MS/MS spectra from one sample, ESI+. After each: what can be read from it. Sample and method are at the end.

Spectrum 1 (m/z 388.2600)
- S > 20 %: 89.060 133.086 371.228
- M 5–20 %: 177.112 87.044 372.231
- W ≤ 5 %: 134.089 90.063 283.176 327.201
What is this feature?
By mass alone: 89.060 C4H9O2+, 87.044 C4H7O2+. Candidate ion formulas, none certain: C20H39NO4P+, score 0.19. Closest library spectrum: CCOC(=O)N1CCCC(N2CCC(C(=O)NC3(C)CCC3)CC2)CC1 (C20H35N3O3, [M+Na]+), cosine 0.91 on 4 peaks; too weak to name it. Retention time: 2.2 min.

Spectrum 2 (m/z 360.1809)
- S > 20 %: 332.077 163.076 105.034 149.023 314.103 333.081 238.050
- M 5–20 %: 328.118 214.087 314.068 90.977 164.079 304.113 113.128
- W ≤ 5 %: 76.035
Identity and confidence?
Likely formula C20H22O5 ([M+NH4]+, ion C20H26NO5+). Retention time: 2.2 min.

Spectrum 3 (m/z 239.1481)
- S > 20 %: 89.060 [C4H9O2+ (piece *CCOCCO)] 133.086 [C6H13O3+ (piece *CCOCCOCCO)]
- M 5–20 %: 195.123 [C8H19O5+ loss of C2H4O] 73.029 [C3H5O2+] 239.149 [C10H23O6+ (precursor)] 163.076
- W ≤ 5 %: 90.063 84.960 59.050 177.112 197.117 151.097 105.034 90.977 134.089 188.900
What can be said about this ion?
[M+H]+ of C10H22O6, probably pentaethylene glycol, OCCOCCOCCOCCOCCO. Class: Organooxygen compounds. (p = 0.86). Retention time: 2.2 min.
Chance of each structure for C10H22O6 [M+H]+: pentaethylene glycol, OCCOCCOCCOCCOCCO: 0.86; something else: 0.14

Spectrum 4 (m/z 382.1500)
- S > 20 %: 292.118 [C15H18NO5+ loss of C3H6O3] 338.160 [C17H24NO6+ loss of CO2] 222.113 [C12H16NO3+] 382.151 [C18H24NO8+ (precursor)] 176.107 [C11H14NO+] 204.102 [C12H14NO2+] 364.140 [C18H22NO7+ loss of H2O] 293.121 320.149 [C17H22NO5+ loss of CH2O3]
- M 5–20 %: 339.164 232.097 [C13H14NO3+] 194.081 [C10H12NO3+] 274.107 [C15H16NO4+] 219.066 [C12H11O4+] 256.096 [C15H14NO3+] 206.117 [C12H16NO2+] 207.121 [C9H19O5+] 223.116 228.101 [C14H14NO2+] 250.107 [C13H16NO4+] 212.107 [C14H14NO+] 218.118 [C13H16NO2+]
Which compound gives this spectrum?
Likely formula C18H23NO8 ([M+H]+, ion C18H24NO8+). (p = 0.87). Retention time: 2.2 min.

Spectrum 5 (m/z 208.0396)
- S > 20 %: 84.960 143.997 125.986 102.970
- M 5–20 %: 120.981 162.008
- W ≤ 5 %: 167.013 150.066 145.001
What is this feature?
Reads as calcium adduct ion (CaC7H10N3O2+). (p = 0.80). Retention time: 2.2 min.

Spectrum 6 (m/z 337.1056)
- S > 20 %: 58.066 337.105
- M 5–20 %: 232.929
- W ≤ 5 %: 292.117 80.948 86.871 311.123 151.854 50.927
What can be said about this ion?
Best ion formula, uncertain: C15H22KO6+. This ion alone may not settle the call. Some main peaks are unassigned, so the spectrum may be mixed. Retention time: 2.2 min.

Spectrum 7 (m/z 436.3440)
- S > 20 %: 149.023 [C8H5O3+] 89.060 155.071 [C8H11O3+]
- M 5–20 %: 90.977 57.070 [C4H9+] 163.133 [C8H19O3+] 220.934 150.091 [C9H12NO+] 167.035 [C8H7O4+] 107.070 [C4H11O3+] 410.135 206.064 358.872 424.825 106.930 72.968
What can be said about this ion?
[M+NH4]+ of C26H42O4; a weak lead is Diisononyl phthalate, CC(C)CCCCCCOC(=O)c1ccccc1C(=O)OCCCCCCC(C)C or something close to it. Class: Benzene and substituted derivatives. (p = 0.52). Retention time: 2.3 min.
Chance of each structure for C26H42O4 [M+NH4]+: Diisononyl phthalate, CC(C)CCCCCCOC(=O)c1ccccc1C(=O)OCCCCCCC(C)C: 0.37; Dinonyl phthalate, CCCCCCCCCOC(=O)c1ccccc1C(=O)OCCCCCCCCC: 0.05; Octyl decyl phthalate, CCCCCCCCCCOC(=O)c1ccccc1C(=O)OCCCCCCCC: 0.03; something else: 0.55

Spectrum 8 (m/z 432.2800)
- S > 20 %: 89.060 [C4H9O2+ (piece *CCOCCO)] 133.086 [C6H13O3+ (piece *CCOCCOCCO)] 90.977
- M 5–20 %: 177.112 [C8H17O4+ (piece *CCOCCOCCOCCO)] 415.252 [C18H39O10+ loss of NH3] 87.044 [C4H7O2+]
- W ≤ 5 %: 226.950 346.264 331.147 64.978 150.091 54.933 52.043
Identity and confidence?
[M+NH4]+ of C18H38O10, probably Nonaethylene glycol, OCCOCCOCCOCCOCCOCCOCCOCCOCCO. Class: Organooxygen compounds. (p = 0.85). Retention time: 2.3 min.
Chance of each structure for C18H38O10 [M+NH4]+: Nonaethylene glycol, OCCOCCOCCOCCOCCOCCOCCOCCOCCO: 0.85; something else: 0.15

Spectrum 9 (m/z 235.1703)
- S > 20 %: 235.170 [C15H23O2+ (precursor)] 101.060 [C5H9O2+] 170.958 152.947
- M 5–20 %: 179.107 [C11H15O2+ loss of C4H8] 177.054 57.071 [C4H9+] 217.107 58.066
- W ≤ 5 %: 149.060 [C9H9O2+ loss of C6H14] 221.757 165.802 95.086 [C7H11+] 71.935
Identity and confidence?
Likely formula C15H22O2 ([M+H]+, ion C15H23O2+). This scan alone may not settle the call. (p = 0.82). Retention time: 2.3 min.
Chance of each structure for C15H22O2 [M+H]+: 3,5-Ditert-butyl-4-hydroxybenzaldehyde, CC(C)(C)c1cc(C=O)cc(C(C)(C)C)c1O: 0.27; 3,5-Di-tert-butylsalicylaldehyde, CC(C)(C)c1cc(C=O)c(O)c(C(C)(C)C)c1: 0.07; something else: 0.66

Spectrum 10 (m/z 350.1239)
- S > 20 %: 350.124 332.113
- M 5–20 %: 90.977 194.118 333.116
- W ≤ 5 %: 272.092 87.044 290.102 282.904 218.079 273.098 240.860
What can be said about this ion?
Neutral losses: H2O to 332.113. By mass alone: 87.044 C4H7O2+. Retention time: 2.3 min.

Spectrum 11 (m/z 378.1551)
- S > 20 %: 350.124 [C17H20NO7+ loss of C2H4] 332.113 [C17H18NO6+ loss of C2H6O] 351.127
- M 5–20 %: 333.116 194.118 [C11H16NO2+] 272.091 [C15H14NO4+] 290.102 [C15H16NO5+ loss of C4H8O2]
- W ≤ 5 %: 201.115 273.098 170.081 216.102 162.092
What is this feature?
Best ion formula, uncertain: C19H24NO7+. (p = 0.75). Retention time: 2.3 min.

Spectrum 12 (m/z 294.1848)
- S > 20 %: 276.175 [C20H22N+ loss of H2O] 58.066 [C3H8N+ dimethyliminium] 294.185 [C20H24NO+ (precursor)] 231.117 [C18H15+ loss of C2H9NO] 277.178
- M 5–20 %: 216.094 84.081 [C5H10N+] 191.086 [C15H11+] 205.101 [C16H13+ loss of C4H11NO] 232.121
- W ≤ 5 %: 215.086 217.097 229.102 233.133 117.070 115.054 153.070
Annotation?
[M+H]+ of C20H23NO, probably E-10-Hydroxyamitriptyline, CN(C)CCC=C1c2ccccc2CC(O)c2ccccc21. Class: Dibenzocycloheptenes. (p = 0.73). Retention time: 2.3 min.
Chance of each structure for C20H23NO [M+H]+: E-10-Hydroxyamitriptyline, CN(C)CCC=C1c2ccccc2CC(O)c2ccccc21: 0.73; CN(C)CCCC1(O)c2ccccc2C=Cc2ccccc21: 0.05; something else: 0.22

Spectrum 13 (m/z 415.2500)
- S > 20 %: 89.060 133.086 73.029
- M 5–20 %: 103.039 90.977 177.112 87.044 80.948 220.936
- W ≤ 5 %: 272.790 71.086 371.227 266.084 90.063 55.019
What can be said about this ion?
By mass alone: 103.039 C4H7O3+, 89.060 C4H9O2+, 87.044 C4H7O2+, 73.029 C3H5O2+. Candidate ion formulas, none certain: C22H39O5S+, score 0.30; C25H35O5+, score 0.15. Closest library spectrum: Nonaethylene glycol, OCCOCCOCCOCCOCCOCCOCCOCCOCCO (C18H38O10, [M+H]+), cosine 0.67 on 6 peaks; too weak to name it. Retention time: 2.3 min.

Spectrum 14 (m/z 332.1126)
- S > 20 %: 332.113 [C17H18NO6+ (precursor)] 149.060 [C9H9O2+] 290.102 [C15H16NO5+ loss of C2H2O] 194.118 272.092 [C15H14NO4+ loss of C2H4O2] 201.115
- M 5–20 %: 273.098 170.082 [C8H12NO3+] 162.092 [C10H12NO+] 150.063 291.106 255.088 105.033 [C7H5O+] 228.102 [C14H14NO2+] 244.097 [C14H14NO3+ loss of C3H4O3] 142.087 [C7H12NO2+] 200.107 [C13H14NO+] 245.104 195.121
- W ≤ 5 %: 318.098 [C16H16NO6+ loss of CH2] 217.108 227.093 [C11H15O5+]
What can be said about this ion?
Best ion formula, uncertain: C17H18NO6+. This scan alone may not settle the call. (p = 0.76). Retention time: 2.3 min.

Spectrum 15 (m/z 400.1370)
- S > 20 %: 400.137 [C19H23NNaO7+ (precursor)] 207.027 [C8H8NaO5+]
- M 5–20 %: 194.118 [C11H16NO2+] 164.107 [C10H14NO+] 354.095 [C17H17NNaO6+ loss of C2H6O] 192.063 [C8H11NNaO3+]
- W ≤ 5 %: 170.081 [C8H12NO3+] 222.114 [C12H16NO3+] 142.086 [C7H12NO2+] 251.092 [C13H15O5+] 162.092 [C10H12NO+] 89.060 [C4H9O2+] 355.099 208.030 154.086 [C8H12NO2+] 340.115 [C17H19NNaO5+ loss of C2H4O2] 195.121 133.086 [C6H13O3+] 216.100 [C11H15NNaO2+] 73.029 [C3H5O2+] 59.050 [C3H7O+] 151.037 [C6H8NaO3+]
Annotation?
Best ion formula, uncertain: C19H23NNaO7+. This ion alone may not settle the call. (p = 0.74). Retention time: 2.4 min.

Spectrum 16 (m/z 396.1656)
- S > 20 %: 368.171 [C18H26NO7+ loss of CO] 204.102 [C12H14NO2+] 350.161 [C18H24NO6+ loss of CH2O2] 222.113 [C12H16NO3+] 250.107 [C13H16NO4+] 178.086 [C10H12NO2+] 186.091 [C12H12NO+] 300.086 [C16H14NO5+ loss of C3H12O3] 369.175 396.166 [C19H26NO8+ (precursor)] 332.112 [C17H18NO6+ loss of C2H8O2]
- M 5–20 %: 346.130 [C18H20NO6+ loss of CH6O2] 256.096 318.097 [C16H16NO6+ loss of C3H10O2] 176.107 [C11H14NO+] 334.165 [C18H24NO5+ loss of CH2O3] 205.107 188.107 [C12H14NO+] 228.102 [C14H14NO2+] 152.107 [C9H14NO+] 306.132 [C16H20NO5+ loss of C3H6O3] 304.118 [C16H18NO5+ loss of C3H8O3]
Annotation?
Likely formula C19H25NO8 ([M+H]+, ion C19H26NO8+). (p = 0.89). Retention time: 2.4 min.

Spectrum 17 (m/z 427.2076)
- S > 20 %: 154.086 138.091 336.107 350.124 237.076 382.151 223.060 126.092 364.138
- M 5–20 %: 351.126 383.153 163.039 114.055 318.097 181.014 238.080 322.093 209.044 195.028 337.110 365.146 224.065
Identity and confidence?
Neutral losses: C2H7N to 382.151. By mass alone: 114.055 C5H8NO2+. Retention time: 2.4 min.

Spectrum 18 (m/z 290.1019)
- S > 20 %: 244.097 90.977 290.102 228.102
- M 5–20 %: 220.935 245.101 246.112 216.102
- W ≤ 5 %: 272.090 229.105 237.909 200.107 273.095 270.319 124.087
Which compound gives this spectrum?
Neutral losses: CO2 to 246.112, CH2O2 to 244.097, C2H2O3 to 216.102. Retention time: 2.4 min.

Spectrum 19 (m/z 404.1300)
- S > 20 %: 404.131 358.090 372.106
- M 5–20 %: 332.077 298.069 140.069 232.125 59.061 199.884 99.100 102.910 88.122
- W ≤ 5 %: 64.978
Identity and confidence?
Neutral losses: CH4O to 372.106, C2H6O to 358.090. By mass alone: 59.061 C2H7N2+. Retention time: 2.4 min.

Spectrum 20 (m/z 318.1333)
- S > 20 %: 290.102 [C15H16NO5+ loss of C2H4] 272.092 [C15H14NO4+ loss of C2H6O] 318.134 [C17H20NO5+ (precursor)]
- M 5–20 %: 291.106 273.095 228.102 [C14H14NO2+ loss of C3H6O3] 163.099 200.107 [C13H14NO+]
- W ≤ 5 %: 244.097 [C14H14NO3+ loss of C3H6O2] 244.060
What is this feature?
Likely formula C17H19NO5 ([M+H]+, ion C17H20NO5+). (p = 0.88). Retention time: 2.4 min.

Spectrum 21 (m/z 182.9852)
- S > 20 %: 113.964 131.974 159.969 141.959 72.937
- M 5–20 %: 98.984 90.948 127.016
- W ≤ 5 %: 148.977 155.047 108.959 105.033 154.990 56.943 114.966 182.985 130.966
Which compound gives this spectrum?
Likely inorganic or metal-containing ion. (p = 0.80). Retention time: 2.4 min.

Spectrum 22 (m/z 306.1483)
- S > 20 %: 58.066 [C3H8N+] 306.148 [C20H20NO2+ (precursor)]
- M 5–20 %: 90.977 217.102 [C17H13+ loss of C3H7NO2]
- W ≤ 5 %: 59.069 87.044 288.138 84.081 232.098
Best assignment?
Best ion formula, uncertain: C20H20NO2+. (p = 0.57). Retention time: 2.4 min.

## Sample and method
Organism: Homo sapiens
Mass spectrometer: Q Exactive
Method: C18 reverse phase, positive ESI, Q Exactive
Run type: standard
Extract: ethanol-water (9:1)
Accession: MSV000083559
